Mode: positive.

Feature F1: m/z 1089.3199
1) (1040.163,100.0)
2) (429.054,59.9)
3) (430.166,51.8)
4) (356.033,46.9)
5) (357.090,40.5)
6) (431.036,36.7)
7) (1054.277,35.0)
8) (358.108,31.8)
9) (355.053,31.2)
10) (281.036,30.9) C5H13O13+
11) (1053.470,28.1)
12) (505.065,25.4)
13) (1039.164,24.0)
14) (506.204,22.2) C40H26+•
15) (282.085,15.5)
16) (504.170,15.4)
17) (447.110,14.1)
18) (503.108,12.5)
Assignment: Best ion formula, uncertain: C54H57O24+. Confidence 0.54. Retention time: 1342 s.

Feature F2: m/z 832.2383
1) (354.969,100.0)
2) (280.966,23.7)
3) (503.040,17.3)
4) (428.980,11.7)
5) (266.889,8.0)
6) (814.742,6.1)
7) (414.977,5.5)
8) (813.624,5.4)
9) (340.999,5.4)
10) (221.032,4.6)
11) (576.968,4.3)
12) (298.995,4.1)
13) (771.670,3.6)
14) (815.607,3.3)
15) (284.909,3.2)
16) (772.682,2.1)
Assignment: Likely siloxane background ion. This scan alone may not settle the call. Confidence 0.93. Retention time: 1465 s.

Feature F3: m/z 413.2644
1) (301.182,100.0) C19H25O3+
2) (395.361,19.1)
3) (353.184,5.9)
4) (302.170,4.9)
5) (170.961,4.7)
6) (189.031,4.4)
7) (325.248,4.3) C21H34NaO+ (loss of C3H4O3)
8) (254.852,3.2)
9) (354.286,3.2)
10) (377.367,3.1)
11) (223.112,3.0)
12) (355.405,2.9)
13) (283.206,2.9)
14) (352.281,2.8)
15) (371.161,2.8)
16) (396.289,2.8)
17) (281.243,2.4)
18) (394.461,2.2)
Assignment: Best ion formula, uncertain: C24H38NaO4+. Class: Phenol esters. Confidence 0.66. Retention time: 1658 s.

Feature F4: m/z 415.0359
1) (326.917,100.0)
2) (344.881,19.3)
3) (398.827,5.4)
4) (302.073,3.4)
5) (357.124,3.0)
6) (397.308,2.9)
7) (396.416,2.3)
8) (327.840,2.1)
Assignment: Likely inorganic or metal-containing ion. This scan alone may not settle the call. Confidence 0.78. Retention time: 1362 s.

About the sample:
Acquired on: LTQ Velos ETD
Sample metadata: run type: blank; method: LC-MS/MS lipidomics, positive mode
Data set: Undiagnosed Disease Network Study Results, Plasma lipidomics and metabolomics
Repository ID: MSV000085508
